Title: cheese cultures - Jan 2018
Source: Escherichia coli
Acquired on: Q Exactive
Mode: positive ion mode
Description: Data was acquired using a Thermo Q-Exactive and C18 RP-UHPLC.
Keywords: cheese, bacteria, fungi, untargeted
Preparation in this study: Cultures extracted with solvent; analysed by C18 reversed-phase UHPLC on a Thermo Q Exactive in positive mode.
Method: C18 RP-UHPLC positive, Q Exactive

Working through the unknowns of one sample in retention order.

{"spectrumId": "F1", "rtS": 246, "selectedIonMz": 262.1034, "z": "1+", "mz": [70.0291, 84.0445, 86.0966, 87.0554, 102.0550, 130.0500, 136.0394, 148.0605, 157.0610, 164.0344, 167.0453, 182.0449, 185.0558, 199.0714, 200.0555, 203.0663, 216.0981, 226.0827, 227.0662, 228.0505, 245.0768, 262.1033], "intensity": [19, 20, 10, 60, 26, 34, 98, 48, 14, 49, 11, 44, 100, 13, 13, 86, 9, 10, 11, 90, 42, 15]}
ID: Likely Asn-Glu, NC(=O)CC(N)C(=O)NC(CCC(=O)O)C(=O)O or a close isomer (C9H15N3O6, [M+H]+).
Fragment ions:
  70.0291 C3H4NO+
  84.0445 C4H6NO+
  86.0966 C5H12N+
  87.0554 C3H7N2O+
  102.0550 C4H8NO2+
  130.0500 C5H8NO3+
  136.0394 C7H6NO2+
  148.0605 C5H10NO4+
  157.0610 C6H9N2O3+
  164.0344 C8H6NO3+ (loss of CH10N2O3)
  167.0453 C7H7N2O3+ (loss of C2H9NO3)
  182.0449 C8H8NO4+ (loss of CH8N2O2)
  185.0558 C7H9N2O4+ (loss of C2H7NO2)
  199.0714 C8H11N2O4+ (loss of CH5NO2)
  200.0555 C8H10NO5+ (loss of CH6N2O)
  203.0663 C7H11N2O5+ (loss of C2H5NO)
  216.0981 C8H14N3O4+ (loss of CH2O2)
  226.0827 C9H12N3O4+ (loss of 2 H2O)
  227.0662 C9H11N2O5+ (loss of H2O + NH3)
  245.0768 C9H13N2O6+ (loss of NH3)
  262.1033 C9H16N3O6+ precursor
Possible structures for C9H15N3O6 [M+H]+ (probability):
  Asn-Glu, NC(=O)CC(N)C(=O)NC(CCC(=O)O)C(=O)O 76%
  none of these 24%

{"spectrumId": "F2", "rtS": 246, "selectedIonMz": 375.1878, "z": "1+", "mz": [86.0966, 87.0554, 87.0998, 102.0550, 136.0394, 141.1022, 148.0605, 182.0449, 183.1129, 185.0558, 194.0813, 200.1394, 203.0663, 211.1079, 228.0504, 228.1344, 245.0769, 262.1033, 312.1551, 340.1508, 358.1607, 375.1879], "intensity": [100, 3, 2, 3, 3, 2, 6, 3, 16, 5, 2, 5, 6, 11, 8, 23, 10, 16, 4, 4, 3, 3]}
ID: Ion C15H27N4O7+, likely [M+H]+ of C15H26N4O7; structure open.
Fragment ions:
  86.0966 C5H12N+
  148.0605 C5H10NO4+
  183.1129 C9H15N2O2+
  185.0558 C7H9N2O4+
  200.1394 C9H18N3O2+
  203.0663 C7H11N2O5+
  211.1079 C10H15N2O3+
  228.0504 C9H10NO6+
  228.1344 C10H18N3O3+
  245.0769 C9H13N2O6+
  262.1033 C9H16N3O6+
  312.1551 C14H22N3O5+ (loss of CH5NO2)
  375.1879 C15H27N4O7+ precursor
Possible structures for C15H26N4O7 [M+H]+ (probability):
  Leu-Asn-Glu, CC(C)CC(N)C(=O)NC(CC(N)=O)C(=O)NC(CCC(=O)O)C(=O)O 27%
  Ile-Asn-Glu, CCC(C)C(N)C(=O)NC(CC(N)=O)C(=O)NC(CCC(=O)O)C(=O)O 6%
  none of these 67%

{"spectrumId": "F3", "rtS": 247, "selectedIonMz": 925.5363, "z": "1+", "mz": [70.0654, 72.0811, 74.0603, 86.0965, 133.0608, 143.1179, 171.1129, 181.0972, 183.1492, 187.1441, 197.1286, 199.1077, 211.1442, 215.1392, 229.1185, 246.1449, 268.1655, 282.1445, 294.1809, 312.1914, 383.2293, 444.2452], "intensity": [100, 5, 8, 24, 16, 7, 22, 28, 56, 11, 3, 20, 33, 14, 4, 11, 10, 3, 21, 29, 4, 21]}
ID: Small ions: 171.1129 C8H15N2O2+, 143.1179 C7H15N2O+, 86.0965 C5H12N+, 74.0603 C3H8NO+, 72.0811 C4H10N+, 70.0654 C4H8N+. Often a marker: 86.0965 (leucine or isoleucine immonium), 70.0654 (proline immonium); isomers are possible.

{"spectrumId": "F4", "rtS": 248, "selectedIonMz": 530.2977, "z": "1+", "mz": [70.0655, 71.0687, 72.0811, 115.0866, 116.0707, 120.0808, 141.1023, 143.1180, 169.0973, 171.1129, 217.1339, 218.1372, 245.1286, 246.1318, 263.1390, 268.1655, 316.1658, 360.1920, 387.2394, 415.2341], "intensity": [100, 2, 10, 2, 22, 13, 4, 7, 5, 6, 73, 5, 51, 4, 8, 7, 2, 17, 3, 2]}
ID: Ion C27H40N5O6+, likely [M+H]+ of C27H39N5O6; structure open.
Fragment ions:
  70.0655 C4H8N+
  72.0811 C4H10N+
  116.0707 C5H10NO2+
  120.0808 C8H10N+
  143.1180 C7H15N2O+
  169.0973 C8H13N2O2+
  171.1129 C8H15N2O2+
  217.1339 C13H17N2O+
  245.1286 C14H17N2O2+
  263.1390 C14H19N2O3+
  268.1655 C13H22N3O3+
  360.1920 C19H26N3O4+
Possible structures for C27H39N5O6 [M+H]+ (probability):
  CC(NC(=O)C(N)C(C)C)C(=O)N1CCCC1C(=O)NC(Cc1ccccc1)C(=O)N1CCCC1C(=O)O 30%
  none of these 70%

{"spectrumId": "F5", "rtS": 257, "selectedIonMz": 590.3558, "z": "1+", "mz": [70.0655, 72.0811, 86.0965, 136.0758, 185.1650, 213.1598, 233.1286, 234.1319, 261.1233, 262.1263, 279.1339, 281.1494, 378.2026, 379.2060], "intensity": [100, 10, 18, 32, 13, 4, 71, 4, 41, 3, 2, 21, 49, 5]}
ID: Ion C30H48N5O7+, likely [M+H]+ of C30H47N5O7; structure open.
Fragment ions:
  70.0655 C4H8N+
  72.0811 C4H10N+
  86.0965 C5H12N+
  136.0758 C8H10NO+
  185.1650 C10H21N2O+
  213.1598 C11H21N2O2+
  233.1286 C13H17N2O2+
  261.1233 C14H17N2O3+
  281.1494 C14H21N2O4+
  378.2026 C19H28N3O5+

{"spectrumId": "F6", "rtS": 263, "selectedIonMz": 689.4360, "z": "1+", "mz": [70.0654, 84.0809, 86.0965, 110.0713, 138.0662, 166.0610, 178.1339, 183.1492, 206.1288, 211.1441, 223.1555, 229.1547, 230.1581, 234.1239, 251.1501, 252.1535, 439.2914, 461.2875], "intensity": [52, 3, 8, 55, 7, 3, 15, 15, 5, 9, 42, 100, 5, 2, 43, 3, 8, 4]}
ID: [M+H]+ of C34H56N8O7; a weak lead is CC(C)CC(NC(=O)C1CCCN1C(=O)C(CC(C)C)NC(=O)C1CCCN1C(=O)C(CC(C)C)NC(=O)C(N)Cc1cnc[nH]1)C(=O)O or something close to it.
Fragment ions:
  70.0654 C4H8N+
  86.0965 C5H12N+
  110.0713 C5H8N3+
  138.0662 C6H8N3O+
  178.1339 C10H16N3+
  183.1492 C10H19N2O+
  206.1288 C11H16N3O+
  211.1441 C11H19N2O2+
  223.1555 C11H19N4O+
  229.1547 C11H21N2O3+
  461.2875 C23H37N6O4+
Possible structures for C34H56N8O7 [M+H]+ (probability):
  CC(C)CC(NC(=O)C1CCCN1C(=O)C(CC(C)C)NC(=O)C1CCCN1C(=O)C(CC(C)C)NC(=O)C(N)Cc1cnc[nH]1)C(=O)O 31%
  CC(C)CC(N)C(=O)NC(Cc1cnc[nH]1)C(=O)NC(CC(C)C)C(=O)N1CCCC1C(=O)NC(CC(C)C)C(=O)N1CCCC1C(=O)O 4%
  none of these 65%

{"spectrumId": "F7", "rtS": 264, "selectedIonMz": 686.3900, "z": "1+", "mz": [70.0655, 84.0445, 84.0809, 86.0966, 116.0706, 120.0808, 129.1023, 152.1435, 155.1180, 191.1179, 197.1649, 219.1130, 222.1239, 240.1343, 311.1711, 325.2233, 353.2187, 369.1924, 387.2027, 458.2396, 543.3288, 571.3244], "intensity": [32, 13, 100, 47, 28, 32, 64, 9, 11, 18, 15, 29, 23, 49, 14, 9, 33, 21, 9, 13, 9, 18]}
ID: Small ions: 155.1180 C8H15N2O+, 152.1435 C10H18N+, 129.1023 C6H13N2O+, 120.0808 C8H10N+, 116.0706 C5H10NO2+, 86.0966 C5H12N+, 84.0809 C5H10N+, 84.0445 C4H6NO+, 70.0655 C4H8N+. Often a marker: 120.0808 (phenylalanine immonium), 86.0966 (leucine or isoleucine immonium), 84.0809 (lysine or pipecolate immonium); isomers are possible.

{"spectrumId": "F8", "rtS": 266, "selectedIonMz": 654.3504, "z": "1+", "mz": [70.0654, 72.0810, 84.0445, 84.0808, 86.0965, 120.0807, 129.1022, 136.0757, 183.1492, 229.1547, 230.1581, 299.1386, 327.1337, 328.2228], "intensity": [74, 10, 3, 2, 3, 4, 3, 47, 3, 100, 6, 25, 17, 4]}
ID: [M+H]+ of C34H47N5O8; a weak lead is CC(C)CC(NC(=O)C1CCCN1C(=O)C(NC(=O)C(Cc1ccc(O)cc1)NC(=O)C(N)Cc1ccc(O)cc1)C(C)C)C(=O)O or something close to it.
Fragment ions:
  70.0654 C4H8N+
  72.0810 C4H10N+
  136.0757 C8H10NO+
  229.1547 C11H21N2O3+
  299.1386 C17H19N2O3+
  327.1337 C18H19N2O4+
  328.2228 C16H30N3O4+
Possible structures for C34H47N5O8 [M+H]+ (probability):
  CC(C)CC(NC(=O)C1CCCN1C(=O)C(NC(=O)C(Cc1ccc(O)cc1)NC(=O)C(N)Cc1ccc(O)cc1)C(C)C)C(=O)O 22%
  CCC(C)C(NC(=O)C1CCCN1C(=O)C(NC(=O)C(Cc1ccc(O)cc1)NC(=O)C(N)Cc1ccc(O)cc1)C(C)C)C(=O)O (in silico) 9%
  none of these 69%

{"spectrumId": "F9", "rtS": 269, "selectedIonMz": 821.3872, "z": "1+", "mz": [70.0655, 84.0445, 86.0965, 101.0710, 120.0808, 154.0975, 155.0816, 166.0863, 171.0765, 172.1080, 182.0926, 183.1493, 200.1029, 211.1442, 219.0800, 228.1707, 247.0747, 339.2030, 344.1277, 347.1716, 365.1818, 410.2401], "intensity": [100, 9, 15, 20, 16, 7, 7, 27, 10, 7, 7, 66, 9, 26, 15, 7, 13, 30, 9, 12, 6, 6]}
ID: [M+H]+ of C37H56N8O11S; a weak lead is CCC(C)C(NC(=O)C1CCCN1C(=O)C(CCSC)NC(=O)C(N)CC(=O)O)C(=O)NC(CCC(N)=O)C(=O)NC(C)C(=O)NC(Cc1ccccc1)C(=O)O or something close to it.
Fragment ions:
  70.0655 C4H8N+
  84.0445 C4H6NO+
  86.0965 C5H12N+
  101.0710 C4H9N2O+
  120.0808 C8H10N+
  154.0975 C7H12N3O+
  155.0816 C7H11N2O2+
  171.0765 C7H11N2O3+
  172.1080 C7H14N3O2+
  182.0926 C8H12N3O2+
  183.1493 C10H19N2O+
  200.1029 C8H14N3O3+
  228.1707 C11H22N3O2+
Possible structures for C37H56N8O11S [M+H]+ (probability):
  CCC(C)C(NC(=O)C1CCCN1C(=O)C(CCSC)NC(=O)C(N)CC(=O)O)C(=O)NC(CCC(N)=O)C(=O)NC(C)C(=O)NC(Cc1ccccc1)C(=O)O 20%
  none of these 80%

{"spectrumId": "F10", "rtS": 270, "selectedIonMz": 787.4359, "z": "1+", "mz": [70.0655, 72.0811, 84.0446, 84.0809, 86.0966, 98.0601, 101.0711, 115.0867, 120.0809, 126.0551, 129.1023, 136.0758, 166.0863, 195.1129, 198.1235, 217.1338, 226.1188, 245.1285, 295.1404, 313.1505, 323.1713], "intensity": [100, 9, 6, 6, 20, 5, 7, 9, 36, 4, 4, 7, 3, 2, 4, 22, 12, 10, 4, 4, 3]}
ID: Tentative composition C38H59N8O10+. Likely class: Polypeptides.
Fragment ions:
  70.0655 C4H8N+
  72.0811 C4H10N+
  84.0446 C4H6NO+
  84.0809 C5H10N+
  86.0966 C5H12N+
  98.0601 C5H8NO+
  101.0711 C4H9N2O+
  115.0867 C5H11N2O+
  120.0809 C8H10N+
  126.0551 C6H8NO2+
  136.0758 C8H10NO+
  217.1338 C13H17N2O+
  226.1188 C10H16N3O3+
  245.1285 C14H17N2O2+

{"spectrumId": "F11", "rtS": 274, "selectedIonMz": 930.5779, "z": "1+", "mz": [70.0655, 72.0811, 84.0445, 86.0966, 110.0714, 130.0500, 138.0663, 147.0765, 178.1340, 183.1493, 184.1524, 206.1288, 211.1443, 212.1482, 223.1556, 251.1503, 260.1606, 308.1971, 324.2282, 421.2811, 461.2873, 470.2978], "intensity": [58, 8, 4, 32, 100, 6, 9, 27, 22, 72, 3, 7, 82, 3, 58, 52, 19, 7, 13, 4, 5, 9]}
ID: Small ions: 147.0765 C5H11N2O3+, 138.0663 C6H8N3O+, 130.0500 C5H8NO3+, 110.0714 C5H8N3+, 86.0966 C5H12N+, 72.0811 C4H10N+, 70.0655 C4H8N+. Often a marker: 110.0714 (histidine immonium), 86.0966 (leucine or isoleucine immonium), 70.0655 (proline immonium); isomers are possible.

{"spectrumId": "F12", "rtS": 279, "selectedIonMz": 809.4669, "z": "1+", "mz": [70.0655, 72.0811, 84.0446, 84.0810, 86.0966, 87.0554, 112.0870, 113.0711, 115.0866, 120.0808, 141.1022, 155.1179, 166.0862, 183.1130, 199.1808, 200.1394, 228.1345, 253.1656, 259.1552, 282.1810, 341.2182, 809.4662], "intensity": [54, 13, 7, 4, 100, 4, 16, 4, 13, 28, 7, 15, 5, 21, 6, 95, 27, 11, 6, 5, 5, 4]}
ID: Small ions: 155.1179 C8H15N2O+, 141.1022 C7H13N2O+, 120.0808 C8H10N+, 115.0866 C5H11N2O+, 112.0870 C5H10N3+, 86.0966 C5H12N+, 84.0446 C4H6NO+, 72.0811 C4H10N+, 70.0655 C4H8N+. Often a marker: 120.0808 (phenylalanine immonium), 86.0966 (leucine or isoleucine immonium), 70.0655 (proline immonium); isomers are possible.

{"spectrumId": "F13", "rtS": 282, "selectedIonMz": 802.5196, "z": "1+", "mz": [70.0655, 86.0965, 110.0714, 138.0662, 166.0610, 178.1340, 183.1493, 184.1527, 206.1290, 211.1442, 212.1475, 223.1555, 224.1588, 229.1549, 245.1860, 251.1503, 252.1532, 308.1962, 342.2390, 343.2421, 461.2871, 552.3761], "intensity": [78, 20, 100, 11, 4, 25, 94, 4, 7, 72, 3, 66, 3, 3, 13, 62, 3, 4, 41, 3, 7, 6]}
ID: [M+H]+ of C40H67N9O8; a weak lead is CC(C)CC(NC(=O)C(CC(C)C)NC(=O)C1CCCN1C(=O)C(CC(C)C)NC(=O)C1CCCN1C(=O)C(CC(C)C)NC(=O)C(N)Cc1cnc[nH]1)C(=O)O or something close to it.
Fragment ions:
  70.0655 C4H8N+
  86.0965 C5H12N+
  110.0714 C5H8N3+
  138.0662 C6H8N3O+
  178.1340 C10H16N3+
  183.1493 C10H19N2O+
  206.1290 C11H16N3O+
  211.1442 C11H19N2O2+
  223.1555 C11H19N4O+
  245.1860 C12H25N2O3+
  308.1962 C16H26N3O3+

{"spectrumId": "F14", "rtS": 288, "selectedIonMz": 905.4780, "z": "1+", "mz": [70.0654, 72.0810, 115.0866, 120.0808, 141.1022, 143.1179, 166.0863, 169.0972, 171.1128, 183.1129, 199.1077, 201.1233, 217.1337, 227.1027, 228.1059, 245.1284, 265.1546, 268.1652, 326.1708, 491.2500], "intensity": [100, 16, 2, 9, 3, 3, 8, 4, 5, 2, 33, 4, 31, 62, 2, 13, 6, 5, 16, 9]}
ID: [M+H]+ of C46H64N8O11; a weak lead is CC(NC(=O)C(N)C(C)C)C(=O)N1CCCC1C(=O)NC(Cc1ccccc1)C(=O)N1CCCC1C(=O)NC(CCC(=O)O)C(=O)NC(C(=O)NC(Cc1ccccc1)C(=O)O)C(C)C or something close to it. Likely class: Carboxylic acids and derivatives.
Fragment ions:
  70.0654 C4H8N+
  72.0810 C4H10N+
  120.0808 C8H10N+
  166.0863 C9H12NO2+
  171.1128 C8H15N2O2+
  199.1077 C9H15N2O3+
  217.1337 C13H17N2O+
  227.1027 C10H15N2O4+
  245.1284 C14H17N2O2+
  265.1546 C14H21N2O3+
  268.1652 C13H22N3O3+
  326.1708 C15H24N3O5+
Possible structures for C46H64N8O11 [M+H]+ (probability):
  CC(NC(=O)C(N)C(C)C)C(=O)N1CCCC1C(=O)NC(Cc1ccccc1)C(=O)N1CCCC1C(=O)NC(CCC(=O)O)C(=O)NC(C(=O)NC(Cc1ccccc1)C(=O)O)C(C)C 33%
  CC(NC(=O)C(NC(=O)C(N)Cc1ccccc1)C(C)C)C(=O)N1CCCC1C(=O)NC(Cc1ccccc1)C(=O)N1CCCC1C(=O)NC(CCC(=O)O)C(=O)NC(C(=O)O)C(C)C 4%
  none of these 63%

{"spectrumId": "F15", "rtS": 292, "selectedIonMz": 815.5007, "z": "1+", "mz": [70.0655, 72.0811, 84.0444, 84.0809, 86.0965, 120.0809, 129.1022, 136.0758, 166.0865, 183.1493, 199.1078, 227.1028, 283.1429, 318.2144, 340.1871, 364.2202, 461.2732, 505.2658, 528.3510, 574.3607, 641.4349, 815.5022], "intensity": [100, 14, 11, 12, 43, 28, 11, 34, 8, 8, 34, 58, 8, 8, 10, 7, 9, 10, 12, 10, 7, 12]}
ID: Ion C39H68N8NaO9+, likely [M+Na]+ of C39H68N8O9; structure open. This ion alone may not settle the call.
Fragment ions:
  70.0655 C4H8N+
  72.0811 C4H10N+
  84.0444 C4H6NO+
  84.0809 C5H10N+
  86.0965 C5H12N+
  120.0809 C8H10N+
  129.1022 C6H13N2O+
  136.0758 C8H10NO+
  166.0865 C9H12NO2+
  183.1493 C10H19N2O+
  199.1078 C9H15N2O3+
  227.1028 C10H15N2O4+
  815.5022 C39H68N8NaO9+ precursor

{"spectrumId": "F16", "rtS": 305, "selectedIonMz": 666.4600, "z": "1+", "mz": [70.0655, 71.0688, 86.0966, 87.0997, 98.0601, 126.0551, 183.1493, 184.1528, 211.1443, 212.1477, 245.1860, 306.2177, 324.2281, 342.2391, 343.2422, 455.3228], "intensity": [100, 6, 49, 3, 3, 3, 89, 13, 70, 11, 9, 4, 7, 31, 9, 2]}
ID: Small ions: 86.0966 C5H12N+, 70.0655 C4H8N+. Often a marker: 86.0966 (leucine or isoleucine immonium), 70.0655 (proline immonium); isomers are possible.

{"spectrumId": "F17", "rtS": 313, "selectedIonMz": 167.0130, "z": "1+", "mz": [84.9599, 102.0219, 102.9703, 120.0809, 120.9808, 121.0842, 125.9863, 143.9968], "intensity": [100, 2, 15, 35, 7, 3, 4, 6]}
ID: Reads as calcium adduct ion (CaC5H7N2O2+).

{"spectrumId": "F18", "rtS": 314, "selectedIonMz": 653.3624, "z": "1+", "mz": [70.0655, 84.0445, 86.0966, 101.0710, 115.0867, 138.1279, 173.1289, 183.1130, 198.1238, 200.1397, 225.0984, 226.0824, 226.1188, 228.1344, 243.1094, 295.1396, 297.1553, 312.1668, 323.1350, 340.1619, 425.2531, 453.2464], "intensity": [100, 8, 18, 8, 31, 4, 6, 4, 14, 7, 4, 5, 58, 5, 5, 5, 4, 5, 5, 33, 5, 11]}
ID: Ion C29H49N8O9+, likely [M+H]+ of C29H48N8O9; structure open.
Fragment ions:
  70.0655 C4H8N+
  84.0445 C4H6NO+
  86.0966 C5H12N+
  101.0710 C4H9N2O+
  115.0867 C5H11N2O+
  173.1289 C8H17N2O2+
  198.1238 C9H16N3O2+
  200.1397 C9H18N3O2+
  226.0824 C9H12N3O4+
  226.1188 C10H16N3O3+
  228.1344 C10H18N3O3+
  453.2464 C20H33N6O6+

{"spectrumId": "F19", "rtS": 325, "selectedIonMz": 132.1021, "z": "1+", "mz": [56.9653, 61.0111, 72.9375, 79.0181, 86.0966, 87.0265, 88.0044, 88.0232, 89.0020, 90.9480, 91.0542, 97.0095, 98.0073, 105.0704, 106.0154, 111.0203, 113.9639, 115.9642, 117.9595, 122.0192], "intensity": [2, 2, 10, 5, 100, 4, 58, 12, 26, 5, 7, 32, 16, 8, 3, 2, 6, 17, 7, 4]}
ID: Composition C6H14NO2+; not identified further. This scan alone may not settle the call. Some main peaks are unassigned, so the spectrum may be mixed.

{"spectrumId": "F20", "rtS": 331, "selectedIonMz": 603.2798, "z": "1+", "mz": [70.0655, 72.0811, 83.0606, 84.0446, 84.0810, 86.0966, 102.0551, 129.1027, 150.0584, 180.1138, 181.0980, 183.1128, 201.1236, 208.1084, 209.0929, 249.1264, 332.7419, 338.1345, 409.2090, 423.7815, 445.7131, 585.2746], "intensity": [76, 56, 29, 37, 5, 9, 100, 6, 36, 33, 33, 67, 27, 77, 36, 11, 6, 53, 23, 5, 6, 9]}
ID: Small ions: 129.1027 C6H13N2O+, 102.0551 C4H8NO2+, 86.0966 C5H12N+, 84.0810 C5H10N+, 84.0446 C4H6NO+, 83.0606 C4H7N2+, 72.0811 C4H10N+, 70.0655 C4H8N+. Often a marker: 84.0446 (glutamate or glutamine fragment), 70.0655 (proline immonium); isomers are possible.

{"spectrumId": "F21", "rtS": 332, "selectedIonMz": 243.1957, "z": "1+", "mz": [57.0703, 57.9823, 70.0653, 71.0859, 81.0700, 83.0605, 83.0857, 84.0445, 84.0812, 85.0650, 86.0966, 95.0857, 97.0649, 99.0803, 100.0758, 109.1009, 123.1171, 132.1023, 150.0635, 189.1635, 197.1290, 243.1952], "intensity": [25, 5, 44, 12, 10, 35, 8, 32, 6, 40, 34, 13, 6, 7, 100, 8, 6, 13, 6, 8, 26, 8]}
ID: Small ions: 123.1171 C9H15+, 109.1009 C8H13+, 99.0803 C6H11O+, 97.0649 C6H9O+, 95.0857 C7H11+, 85.0650 C5H9O+, 83.0857 C6H11+, 81.0700 C6H9+, 71.0859 C5H11+, 57.0703 C4H9+.

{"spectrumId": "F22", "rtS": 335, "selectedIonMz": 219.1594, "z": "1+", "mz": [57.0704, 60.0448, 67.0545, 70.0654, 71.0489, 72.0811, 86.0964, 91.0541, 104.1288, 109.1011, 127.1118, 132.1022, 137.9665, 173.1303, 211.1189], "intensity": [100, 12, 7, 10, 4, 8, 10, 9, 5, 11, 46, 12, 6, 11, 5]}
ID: Small ions: 127.1118 C8H15O+, 86.0964 C5H12N+, 72.0811 C4H10N+, 70.0654 C4H8N+, 57.0704 C4H9+.
